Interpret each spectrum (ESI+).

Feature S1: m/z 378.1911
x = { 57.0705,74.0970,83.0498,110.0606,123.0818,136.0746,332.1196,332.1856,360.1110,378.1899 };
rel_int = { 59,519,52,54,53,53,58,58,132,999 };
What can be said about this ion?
Best ion formula, uncertain: C20H28NO6+. Confidence 0.64. RT 2.0 min.
Fragment ions: 57.0705 C4H9+ | 74.0970 C4H12N+ | 83.0498 C5H7O+ | 110.0606 C6H8NO+ | 332.1856 C19H26NO4+ loss of CH2O2 | 378.1899 precursor

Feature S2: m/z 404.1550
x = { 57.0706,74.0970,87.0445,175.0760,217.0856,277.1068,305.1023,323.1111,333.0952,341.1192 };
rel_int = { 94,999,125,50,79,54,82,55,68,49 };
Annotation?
Best ion formula, uncertain: C17H26NO10+. Another ion of the same compound would help confirm this. Confidence 0.71. RT 2.5 min.
Fragment ions: 57.0706 C4H9+ | 74.0970 C4H12N+ | 87.0445 C4H7O2+ | 175.0760 C11H11O2+ | 217.0856 C13H13O3+ loss of C4H13NO7 | 277.1068 C15H17O5+ loss of C2H9NO5 | 305.1023 C16H17O6+ loss of CH9NO4

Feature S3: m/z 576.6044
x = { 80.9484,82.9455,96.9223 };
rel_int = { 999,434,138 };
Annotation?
Likely inorganic or metal-containing ion. Confidence 0.65. RT 0.6 min.

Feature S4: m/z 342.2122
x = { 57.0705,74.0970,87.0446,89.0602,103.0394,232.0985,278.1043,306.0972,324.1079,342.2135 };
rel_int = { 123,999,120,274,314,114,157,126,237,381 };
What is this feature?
Best ion formula, uncertain: C14H32NO8+. Confidence 0.85. RT 2.3 min.
Fragment ions: 57.0705 C4H9+ | 87.0446 C4H7O2+ | 89.0602 C4H9O2+ | 103.0394 C4H7O3+ | 342.2135 precursor

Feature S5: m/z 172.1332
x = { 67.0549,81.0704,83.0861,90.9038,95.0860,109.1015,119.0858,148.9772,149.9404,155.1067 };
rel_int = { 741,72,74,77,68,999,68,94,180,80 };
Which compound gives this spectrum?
Likely formula C9H14O2 ([M+NH4]+, ion C9H18NO2+). Confidence 0.86. RT 5.0 min.
Fragment ions: 67.0549 C5H7+ loss of C4H11NO2 | 81.0704 C6H9+ loss of C3H9NO2 | 83.0861 C6H11+ loss of C3H7NO2 | 95.0860 C7H11+ loss of C2H7NO2 | 109.1015 C8H13+ loss of CH5NO2 | 119.0858 C9H11+ loss of 2 H2O + NH3 | 155.1067 C9H15O2+ loss of NH3

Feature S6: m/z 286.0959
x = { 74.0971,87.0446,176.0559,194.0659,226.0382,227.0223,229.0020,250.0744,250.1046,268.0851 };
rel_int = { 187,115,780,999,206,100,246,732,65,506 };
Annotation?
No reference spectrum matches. Ranked ion formulas (unconfirmed): C9H20NO7S+ 0.67. The first would be C9H19NO7S as [M+H]+. If C9H20NO7S+: main product ions: 268.0851 C9H18NO6S+, 250.0744 C9H16NO5S+, 227.0223 C6H11O7S+, 226.0382 C6H12NO6S+, 194.0659 C6H12NO6+, 176.0559 C6H10NO5+, 87.0446 C4H7O2+, 74.0971 C4H12N+. Neutral losses: H2O to 268.0851, 2 H2O to 250.0744. RT 2.0 min.

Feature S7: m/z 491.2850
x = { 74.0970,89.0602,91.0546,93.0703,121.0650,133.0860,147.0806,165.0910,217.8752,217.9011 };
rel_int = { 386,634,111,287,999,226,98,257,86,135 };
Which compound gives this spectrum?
Likely OCCOCCOCCOCCOCCOCCOCCOCCOCCOc1ccccc1 (C24H42O10, [M+H]+). Confidence 0.72. RT 6.2 min.
Candidates for C24H42O10 [M+H]+, with the chance of each: OCCOCCOCCOCCOCCOCCOCCOCCOCCOc1ccccc1, p=72% | none of these, p=28%
Fragment ions: 89.0602 C4H9O2+ (*CCOCCO) | 91.0546 C7H7+ | 93.0703 C7H9+ | 121.0650 C8H9O+ (*CCOc1ccccc1) | 133.0860 C6H13O3+ (*CCOCCOCCO) | 147.0806 C10H11O+ | 165.0910 C10H13O2+ (*CCOCCOc1ccccc1)

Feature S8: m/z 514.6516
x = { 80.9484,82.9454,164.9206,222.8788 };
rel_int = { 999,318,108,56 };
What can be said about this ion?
Likely inorganic or metal-containing ion. Confidence 0.80. RT 0.7 min.

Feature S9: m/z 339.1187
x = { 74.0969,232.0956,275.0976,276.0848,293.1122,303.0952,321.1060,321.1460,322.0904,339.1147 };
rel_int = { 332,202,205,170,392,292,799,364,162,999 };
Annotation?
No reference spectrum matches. No formula scored well. Small ions: 74.0969 C4H12N+. RT 1.5 min.

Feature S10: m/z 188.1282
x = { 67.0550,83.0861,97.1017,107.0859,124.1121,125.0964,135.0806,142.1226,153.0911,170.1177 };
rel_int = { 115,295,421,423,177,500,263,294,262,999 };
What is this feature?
[M+H]+ of C9H17NO3; best candidate, uncertain: 9-amino-9-oxononanoic acid, NC(=O)CCCCCCCC(=O)O. Class: Fatty Acyls. Confidence 0.52. RT 3.4 min.
Candidates for C9H17NO3 [M+H]+, with the chance of each: 9-amino-9-oxononanoic acid, NC(=O)CCCCCCCC(=O)O, p=52% | 8-amino-7-oxononanoic acid, CC(N)C(=O)CCCCCC(=O)O, p=7% | 8-amino-2-methyl-8-oxooctanoic acid, CC(CCCCCC(N)=O)C(=O)O, p=5% | none of these, p=36%
Fragment ions: 67.0550 C5H7+ loss of C4H11NO3 | 83.0861 C6H11+ loss of C3H7NO3 | 97.1017 C7H13+ loss of C2H5NO3 | 107.0859 C8H11+ loss of CH7NO3 | 124.1121 C8H14N+ loss of CH2O2 + H2O | 125.0964 C8H13O+ loss of CH5NO2 | 135.0806 C9H11O+ loss of 2 H2O + NH3 | 142.1226 C8H16NO+ loss of CH2O2 | 153.0911 C9H13O2+ loss of H2O + NH3 | 170.1177 C9H16NO2+ loss of H2O

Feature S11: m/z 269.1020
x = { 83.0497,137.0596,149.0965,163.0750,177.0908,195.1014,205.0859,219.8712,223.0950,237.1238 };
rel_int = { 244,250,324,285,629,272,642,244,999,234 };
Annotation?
Likely formula C13H16O6 ([M+H]+, ion C13H17O6+). Confidence 0.83. RT 3.0 min.
Fragment ions: 83.0497 C5H7O+ loss of C8H10O5 | 137.0596 C8H9O2+ loss of C5H8O4 | 149.0965 C10H13O+ loss of C3H4O5 | 163.0750 C10H11O2+ loss of C3H6O4 | 177.0908 C11H13O2+ loss of C2H4O4 | 195.1014 C11H15O3+ loss of C2H2O3 | 205.0859 C12H13O3+ loss of CH2O2 + H2O

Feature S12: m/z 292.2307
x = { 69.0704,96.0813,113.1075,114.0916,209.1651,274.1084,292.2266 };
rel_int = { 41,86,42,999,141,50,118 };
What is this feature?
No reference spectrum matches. Ranked ion formulas (unconfirmed): C15H34NO2S+ 0.41. RT 3.0 min.

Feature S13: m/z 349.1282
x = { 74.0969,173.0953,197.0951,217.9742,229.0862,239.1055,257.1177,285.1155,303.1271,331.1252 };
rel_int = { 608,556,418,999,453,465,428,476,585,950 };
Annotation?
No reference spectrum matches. No formula scored well. Neutral losses: C6H8O6 to 173.0953. Small ions: 74.0969 C4H12N+. RT 2.7 min.

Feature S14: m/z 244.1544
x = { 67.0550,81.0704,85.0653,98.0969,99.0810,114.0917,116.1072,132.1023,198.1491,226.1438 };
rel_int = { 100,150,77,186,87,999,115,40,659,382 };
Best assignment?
The ion is C12H22NO4+. A better scan would help confirm this. Confidence 0.98. RT 3.0 min.
Fragment ions: 67.0550 C5H7+ loss of C7H15NO4 | 81.0704 C6H9+ loss of C6H13NO4 | 85.0653 C5H9O+ loss of C7H13NO3 | 98.0969 C6H12N+ loss of C6H10O4 | 99.0810 C6H11O+ loss of C6H11NO3 | 114.0917 C6H12NO+ loss of C6H10O3 | 116.1072 C6H14NO+ loss of C6H8O3 | 132.1023 C6H14NO2+ loss of C6H8O2 | 198.1491 C11H20NO2+ loss of CH2O2 | 226.1438 C12H20NO3+ loss of H2O

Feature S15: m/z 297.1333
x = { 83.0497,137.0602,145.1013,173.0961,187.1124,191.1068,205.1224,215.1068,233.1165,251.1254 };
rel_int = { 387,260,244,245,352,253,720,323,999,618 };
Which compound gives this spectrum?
Likely formula C15H20O6 ([M+H]+, ion C15H21O6+). Confidence 0.97. RT 4.6 min.
Fragment ions: 83.0497 C5H7O+ | 137.0602 C8H9O2+ loss of C7H12O4 | 145.1013 C11H13+ loss of C4H8O6 | 173.0961 C12H13O+ loss of C3H8O5 | 187.1124 C13H15O+ loss of C2H6O5 | 191.1068 C12H15O2+ loss of C3H6O4 | 205.1224 C13H17O2+ loss of C2H4O4 | 215.1068 C14H15O2+ loss of CH6O4

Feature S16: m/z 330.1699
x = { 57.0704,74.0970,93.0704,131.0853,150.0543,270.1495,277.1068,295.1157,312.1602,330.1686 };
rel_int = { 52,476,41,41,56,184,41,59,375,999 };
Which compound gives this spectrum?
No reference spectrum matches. No formula scored well. Neutral losses: H2O to 312.1602, C2H4O2 to 270.1495. Small ions: 93.0704 C7H9+, 74.0970 C4H12N+, 57.0704 C4H9+. RT 2.9 min.

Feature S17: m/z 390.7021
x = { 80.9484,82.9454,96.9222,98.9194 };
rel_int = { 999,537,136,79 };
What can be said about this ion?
Likely inorganic or metal-containing ion. Confidence 0.65. RT 0.6 min.

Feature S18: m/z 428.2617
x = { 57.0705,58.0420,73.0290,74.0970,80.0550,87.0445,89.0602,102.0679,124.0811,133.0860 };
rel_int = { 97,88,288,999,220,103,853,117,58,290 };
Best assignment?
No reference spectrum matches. Ranked ion formulas (unconfirmed): C20H39NNaO7+ 0.18. Small ions: 133.0860 C6H13O3+, 89.0602 C4H9O2+, 87.0445 C4H7O2+, 74.0970 C4H12N+, 73.0290 C3H5O2+. Commonly read as 133.0860 (polyethylene glycol unit), 89.0602 (polyethylene glycol unit), though other structures fit. RT 4.7 min.

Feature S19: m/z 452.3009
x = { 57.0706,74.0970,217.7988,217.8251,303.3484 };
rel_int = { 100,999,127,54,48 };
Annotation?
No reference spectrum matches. Ranked ion formulas (unconfirmed): C25H42NO6+ 0.19. Small ions: 74.0970 C4H12N+. RT 7.9 min.

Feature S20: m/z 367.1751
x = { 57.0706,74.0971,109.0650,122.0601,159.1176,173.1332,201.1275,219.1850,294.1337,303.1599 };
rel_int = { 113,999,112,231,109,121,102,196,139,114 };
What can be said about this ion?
Likely formula C19H26O7 ([M+H]+, ion C19H27O7+). Much of the strong signal is not assigned to this ion. RT 5.9 min.

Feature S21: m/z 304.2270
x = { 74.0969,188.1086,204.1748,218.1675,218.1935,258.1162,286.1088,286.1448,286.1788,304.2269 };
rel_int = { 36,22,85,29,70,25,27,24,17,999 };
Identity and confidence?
The ion is C19H30NO2+. RT 3.5 min.

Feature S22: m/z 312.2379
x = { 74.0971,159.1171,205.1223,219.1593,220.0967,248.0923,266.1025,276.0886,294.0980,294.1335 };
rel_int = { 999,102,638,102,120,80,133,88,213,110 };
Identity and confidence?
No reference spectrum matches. No formula scored well. Small ions: 74.0971 C4H12N+. RT 2.5 min.

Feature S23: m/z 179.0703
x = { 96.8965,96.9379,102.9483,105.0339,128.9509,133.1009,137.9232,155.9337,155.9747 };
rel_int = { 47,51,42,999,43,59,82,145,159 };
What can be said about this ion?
Likely formula C10H10O3 ([M+H]+, ion C10H11O3+). Confidence 0.78. RT 7.4 min.
Candidates for C10H10O3 [M+H]+, with the chance of each: Ethyl benzoylformate, CCOC(=O)C(=O)c1ccccc1, p=14% | none of these, p=86%
Fragment ions: 105.0339 C7H5O+ loss of C3H6O2

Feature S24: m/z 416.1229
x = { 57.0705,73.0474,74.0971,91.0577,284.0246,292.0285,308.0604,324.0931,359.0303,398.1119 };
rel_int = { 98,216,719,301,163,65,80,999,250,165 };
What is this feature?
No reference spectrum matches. No formula scored well. Small ions: 74.0971 C4H12N+, 57.0705 C4H9+. RT 7.4 min.

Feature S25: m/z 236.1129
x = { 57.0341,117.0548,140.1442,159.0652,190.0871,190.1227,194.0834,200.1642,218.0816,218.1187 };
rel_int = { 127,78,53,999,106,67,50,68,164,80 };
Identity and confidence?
Likely triacetin, CC(=O)OCC(COC(C)=O)OC(C)=O (C9H14O6, [M+NH4]+). Class: Glycerolipids. Confidence 0.83. RT 4.1 min.
Candidates for C9H14O6 [M+NH4]+, with the chance of each: triacetin, CC(=O)OCC(COC(C)=O)OC(C)=O, p=83% | none of these, p=17%
Fragment ions: 57.0341 C3H5O+ loss of C6H13NO5 | 117.0548 C5H9O3+ loss of C4H9NO3 | 159.0652 C7H11O4+ loss of C2H7NO2

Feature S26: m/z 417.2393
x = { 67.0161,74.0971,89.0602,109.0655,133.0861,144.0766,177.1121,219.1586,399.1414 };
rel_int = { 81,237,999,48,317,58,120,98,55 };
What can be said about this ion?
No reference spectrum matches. No formula scored well. Small ions: 133.0861 C6H13O3+, 89.0602 C4H9O2+. Commonly read as 133.0861 (polyethylene glycol unit), 89.0602 (polyethylene glycol unit), though other structures fit. RT 4.5 min.

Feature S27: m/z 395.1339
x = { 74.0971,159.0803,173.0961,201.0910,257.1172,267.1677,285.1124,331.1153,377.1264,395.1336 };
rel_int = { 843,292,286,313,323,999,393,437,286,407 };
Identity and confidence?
Likely formula C19H22O9 ([M+H]+, ion C19H23O9+). Confidence 0.79. RT 3.8 min.
Fragment ions: 159.0803 C11H11O+ | 173.0961 C12H13O+ | 201.0910 C13H13O2+ loss of C6H10O7 | 257.1172 C16H17O3+ loss of C3H6O6 | 285.1124 C17H17O4+ loss of C2H6O5 | 395.1336 precursor

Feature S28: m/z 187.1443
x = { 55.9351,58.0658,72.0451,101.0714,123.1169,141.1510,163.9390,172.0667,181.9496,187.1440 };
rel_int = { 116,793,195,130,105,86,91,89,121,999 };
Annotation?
Best ion formula, uncertain: C9H19N2O2+. Confidence 0.59. RT 0.9 min.
Candidates for C9H18N2O2 [M+H]+, with the chance of each: 2,2,6,6-tetramethyl-4-nitropiperidine, CC1(C)CC([N+](=O)[O-])CC(C)(C)N1, p=34% | none of these, p=66%
Fragment ions: 58.0658 C3H8N+ loss of C6H11NO2 | 72.0451 C3H6NO+ loss of C6H13NO | 101.0714 C4H9N2O+ loss of C5H10O | 187.1440 precursor

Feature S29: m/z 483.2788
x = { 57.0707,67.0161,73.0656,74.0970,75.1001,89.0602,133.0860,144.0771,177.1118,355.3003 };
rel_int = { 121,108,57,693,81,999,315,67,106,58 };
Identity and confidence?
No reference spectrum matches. No formula scored well. Small ions: 144.0771 C5H10N3O2+, 133.0860 C6H13O3+, 89.0602 C4H9O2+, 74.0970 C4H12N+. Commonly read as 133.0860 (polyethylene glycol unit), 89.0602 (polyethylene glycol unit), though other structures fit. RT 4.8 min.

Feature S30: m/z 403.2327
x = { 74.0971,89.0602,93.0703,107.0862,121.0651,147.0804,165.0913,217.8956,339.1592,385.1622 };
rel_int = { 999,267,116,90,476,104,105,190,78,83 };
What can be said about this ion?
Best ion formula, uncertain: C20H35O8+. RT 6.0 min.

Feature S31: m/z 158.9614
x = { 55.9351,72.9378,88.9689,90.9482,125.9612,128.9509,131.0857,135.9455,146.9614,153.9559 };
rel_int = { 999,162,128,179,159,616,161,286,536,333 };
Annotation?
Likely inorganic or metal-containing ion. Confidence 0.80. RT 4.1 min.

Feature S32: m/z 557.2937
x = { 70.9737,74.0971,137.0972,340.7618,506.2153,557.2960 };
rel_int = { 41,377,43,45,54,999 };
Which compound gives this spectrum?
The ion is C26H46NaO11+. Another ion of the same compound would help confirm this. RT 6.4 min.

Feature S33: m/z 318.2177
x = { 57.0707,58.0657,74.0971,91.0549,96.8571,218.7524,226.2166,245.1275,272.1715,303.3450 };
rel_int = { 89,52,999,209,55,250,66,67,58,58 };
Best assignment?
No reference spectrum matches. No formula scored well. Small ions: 91.0549 C7H7+, 58.0657 C3H8N+. Commonly read as 91.0549 (benzyl or tropylium), though other structures fit. RT 6.7 min.

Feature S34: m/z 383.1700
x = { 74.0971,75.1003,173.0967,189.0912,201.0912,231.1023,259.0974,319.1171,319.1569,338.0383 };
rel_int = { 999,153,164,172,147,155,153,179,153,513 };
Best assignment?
Best ion formula, uncertain: C19H27O8+. Confidence 0.77. RT 4.4 min.
Fragment ions: 173.0967 C12H13O+ | 189.0912 C12H13O2+ loss of C7H14O6 | 201.0912 C13H13O2+ loss of C6H14O6 | 231.1023 C14H15O3+ loss of C5H12O5

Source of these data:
Source given for the study: environmental samples
Instrument: Q Exactive
Setting: shipboard incubation experiment
Material: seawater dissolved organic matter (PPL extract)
Method: LC-MS/MS positive mode, Q Exactive
Title: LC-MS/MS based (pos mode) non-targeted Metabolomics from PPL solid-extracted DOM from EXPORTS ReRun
